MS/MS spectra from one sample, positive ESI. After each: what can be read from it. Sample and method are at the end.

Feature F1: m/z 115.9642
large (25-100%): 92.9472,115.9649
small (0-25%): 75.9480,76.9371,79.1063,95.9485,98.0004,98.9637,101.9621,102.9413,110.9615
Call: Likely inorganic or metal-containing ion. Estimated probability 0.80. RT = 7.3 min

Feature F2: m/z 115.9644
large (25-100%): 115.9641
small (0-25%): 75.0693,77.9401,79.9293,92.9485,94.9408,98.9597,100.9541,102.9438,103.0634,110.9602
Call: Likely inorganic or metal-containing ion. Estimated probability 0.80. RT = 7.3 min

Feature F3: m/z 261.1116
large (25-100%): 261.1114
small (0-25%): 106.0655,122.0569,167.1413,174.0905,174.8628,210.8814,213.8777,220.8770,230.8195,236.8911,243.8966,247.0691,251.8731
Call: Ion formula probably C13H18NaO4+. This scan alone may not settle the call. RT = 7.0 min

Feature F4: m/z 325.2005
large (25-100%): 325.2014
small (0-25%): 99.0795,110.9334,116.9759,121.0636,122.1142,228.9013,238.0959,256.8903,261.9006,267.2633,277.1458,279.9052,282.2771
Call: Formula: undetermined. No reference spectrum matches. RT = 7.1 min

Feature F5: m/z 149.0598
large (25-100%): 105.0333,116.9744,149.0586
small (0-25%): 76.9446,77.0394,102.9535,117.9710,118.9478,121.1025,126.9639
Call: Tentatively Cinnamic acid, O=C(O)C=Cc1ccccc1 (C9H8O2, [M+H]+). RT = 7.3 min

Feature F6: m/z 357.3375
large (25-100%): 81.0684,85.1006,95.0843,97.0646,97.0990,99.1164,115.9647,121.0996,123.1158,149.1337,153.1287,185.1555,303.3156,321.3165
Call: Ion formula probably C22H45O3+. Much of the strong signal is not assigned to this ion. RT = 7.2 min

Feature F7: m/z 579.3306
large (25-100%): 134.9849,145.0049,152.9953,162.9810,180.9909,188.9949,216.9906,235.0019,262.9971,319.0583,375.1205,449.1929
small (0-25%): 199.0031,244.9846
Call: Ion formula probably C28H52O10P+. RT = 7.0 min

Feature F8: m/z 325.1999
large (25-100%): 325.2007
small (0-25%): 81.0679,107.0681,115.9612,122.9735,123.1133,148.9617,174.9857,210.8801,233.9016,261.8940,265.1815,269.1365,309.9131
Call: Precursor loses C4H8 to 269.1365. Formula: undetermined. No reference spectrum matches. RT = 7.0 min

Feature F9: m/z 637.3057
large (25-100%): 337.0251,581.2433 [C29H43O8P2+ (loss of C4H8)],582.2506 [C29H44O8P2+•],637.3058 [C33H51O8P2+ (precursor)]
small (0-25%): 147.1180,175.0156 [C6H8O4P+],181.0267,338.0259,393.0847,469.1181 [C21H27O8P2+ (loss of C12H24)],525.1868,526.1826,583.2540,635.4323
Call: Ion formula probably C33H51O8P2+. Estimated probability 0.58. RT = 7.1 min.
Ranked candidates for C33H50O8P2 [M+H]+: CC(C)(C)c1ccc(OP2(=O)OCC3(CO2)COP(=O)(Oc2ccc(C(C)(C)C)cc2C(C)(C)C)OC3)c(C(C)(C)C)c1 (47%); other (53%)

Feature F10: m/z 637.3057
large (25-100%): 337.0254,581.2430 [C29H43O8P2+ (loss of C4H8)],637.3082 [C33H51O8P2+ (precursor)]
small (0-25%): 83.0470,147.1151,175.0151 [C6H8O4P+],239.0478 [C11H12O4P+],326.1950,393.0873 [C15H23O8P2+],394.1035,469.1246,525.1677,582.2477,583.2436
Call: Ion formula probably C33H51O8P2+. Estimated probability 0.58. RT = 7.1 min.
Ranked candidates for C33H50O8P2 [M+H]+: CC(C)(C)c1ccc(OP2(=O)OCC3(CO2)COP(=O)(Oc2ccc(C(C)(C)C)cc2C(C)(C)C)OC3)c(C(C)(C)C)c1 (47%); other (53%)

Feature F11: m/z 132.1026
large (25-100%): 86.0965 [C5H12N+ (loss of CH2O2)],115.9623,132.1034 [C6H14NO2+ (precursor)]
small (0-25%): 75.9451,87.1001,88.0036,92.9032,97.0100,109.0186,116.0679
Call: Tentatively Leucine, CC(C)CC(N)C(=O)O or a related isomer (C6H13NO2, [M+H]+). Estimated probability 0.52. RT = 7.0 min.
Ranked candidates for C6H13NO2 [M+H]+: Leucine, CC(C)CC(N)C(=O)O (52%); Isoleucine, CCC(C)C(N)C(=O)O (7%); other (41%)

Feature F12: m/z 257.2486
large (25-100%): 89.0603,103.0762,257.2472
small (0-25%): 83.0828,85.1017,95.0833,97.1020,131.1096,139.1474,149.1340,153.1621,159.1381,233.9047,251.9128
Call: Composition C16H33O2+; not identified further. RT = 7.2 min

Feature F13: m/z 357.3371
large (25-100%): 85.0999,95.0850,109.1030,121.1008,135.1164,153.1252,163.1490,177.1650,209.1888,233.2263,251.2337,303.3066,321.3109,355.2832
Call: Composition C22H45O3+; not identified further. This scan alone may not settle the call. Much of the strong signal is not assigned to this ion. RT = 7.2 min

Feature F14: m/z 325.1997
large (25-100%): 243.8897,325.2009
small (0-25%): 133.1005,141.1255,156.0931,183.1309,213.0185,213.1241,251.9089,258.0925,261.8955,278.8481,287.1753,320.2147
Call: Formula: undetermined. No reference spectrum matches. RT = 7.1 min

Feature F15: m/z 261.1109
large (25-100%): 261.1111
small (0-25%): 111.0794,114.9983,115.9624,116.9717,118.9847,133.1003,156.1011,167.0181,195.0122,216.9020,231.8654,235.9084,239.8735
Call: Ion formula probably C13H18NaO4+. This scan alone may not settle the call. RT = 7.0 min

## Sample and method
Source: Homo sapiens
Instrument: maXis
Extract: 90% ethanol
Material: stool
Cesarean delivery: No
Clinical group: rotavirus vaccine responder
Treatment: antibiotic use: <6 months
Data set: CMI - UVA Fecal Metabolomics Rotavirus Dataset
Keywords: CMI, GNPS, Fecal, Metabolomics
Accession: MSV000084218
